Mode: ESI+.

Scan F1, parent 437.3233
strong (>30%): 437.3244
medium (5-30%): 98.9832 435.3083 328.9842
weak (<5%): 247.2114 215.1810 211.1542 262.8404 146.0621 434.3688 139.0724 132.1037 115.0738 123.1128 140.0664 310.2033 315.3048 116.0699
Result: Ion formula C24H46NaO5+; adduct and structure open. This ion alone may not settle the call. Observed at 465 s.

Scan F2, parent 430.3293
strong (>30%): 283.2639 [C18H35O2+ (C9H9NO lost)] 166.0851 [C9H12NO2+]
medium (5-30%): 120.0798 [C8H10N+] 154.1191 207.0938 209.0971 430.3246 123.1201 284.2644 148.1199 217.1315 206.0868 110.1051 179.0763 384.2163 165.0875 205.0837 411.3052
Result: Ion formula C27H44NO3+; adduct and structure open. This scan alone may not settle the call. (p = 0.94). Observed at 460 s.

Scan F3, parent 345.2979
strong (>30%): 283.2619 [C18H35O2+ (C2H6O2 lost)]
medium (5-30%): 284.2671 85.1022 140.0828 93.0534 95.0855 [C7H11+] 127.1457 282.9443 85.0280 [C4H5O2+] 283.7747
weak (<5%): 111.1141 125.1363 205.1670
Result: Tentatively 2-(2-hydroxyethoxy)ethyl hexadecanoate, CCCCCCCCCCCCCCCC(=O)OCCOCCO or a related isomer (C20H40O4, [M+H]+). This scan alone may not settle the call. (p = 0.60). Observed at 459 s.
Structure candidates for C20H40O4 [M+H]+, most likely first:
60% 2-(2-hydroxyethoxy)ethyl hexadecanoate, CCCCCCCCCCCCCCCC(=O)OCCOCCO
40% something else

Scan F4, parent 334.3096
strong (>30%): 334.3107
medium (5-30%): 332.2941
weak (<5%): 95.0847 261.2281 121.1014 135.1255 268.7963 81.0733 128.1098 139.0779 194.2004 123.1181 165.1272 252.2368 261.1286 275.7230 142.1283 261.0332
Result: Ion formula C22H40NO+; adduct and structure open. Observed at 465 s.

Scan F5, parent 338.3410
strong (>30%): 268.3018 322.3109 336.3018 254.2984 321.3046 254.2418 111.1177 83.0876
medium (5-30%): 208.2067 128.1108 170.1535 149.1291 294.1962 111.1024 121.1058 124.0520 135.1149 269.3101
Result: Tentative composition C22H44NO+. Observed at 461 s.

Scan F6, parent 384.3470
strong (>30%): 338.3409 [C22H44NO+ (CH2O2 lost)]
medium (5-30%): 339.3384 109.0992 321.3170 95.0852 [C7H11+] 97.1000 [C7H13+] 304.3056 147.1158 [C11H15+] 114.0911 [C6H12NO+] 244.2228 303.3003 175.0764 323.1126 255.2032 105.0724 177.1704 112.0850 174.9828
Result: Likely formula C23H45NO3 ([M+H]+, ion C23H46NO3+). (p = 0.73). Observed at 462 s.

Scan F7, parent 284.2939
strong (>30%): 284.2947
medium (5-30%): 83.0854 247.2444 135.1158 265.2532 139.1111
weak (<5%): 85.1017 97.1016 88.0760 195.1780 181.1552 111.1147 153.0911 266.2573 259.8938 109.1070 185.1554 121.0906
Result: Tentative composition C18H38NO+. Observed at 460 s.

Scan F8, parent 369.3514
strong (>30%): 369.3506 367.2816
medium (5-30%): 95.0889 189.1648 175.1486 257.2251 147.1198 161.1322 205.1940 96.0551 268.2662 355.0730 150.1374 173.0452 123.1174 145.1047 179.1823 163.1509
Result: Tentative composition C27H45+. This scan alone may not settle the call. Observed at 461 s.

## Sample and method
Species: Homo sapiens
Mass spectrometer: maXis
Study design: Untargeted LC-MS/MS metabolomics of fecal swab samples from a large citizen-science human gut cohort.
Material: feces
Extract: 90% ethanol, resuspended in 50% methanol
Clinical group: healthy
Title: AmericanGut3K dataset
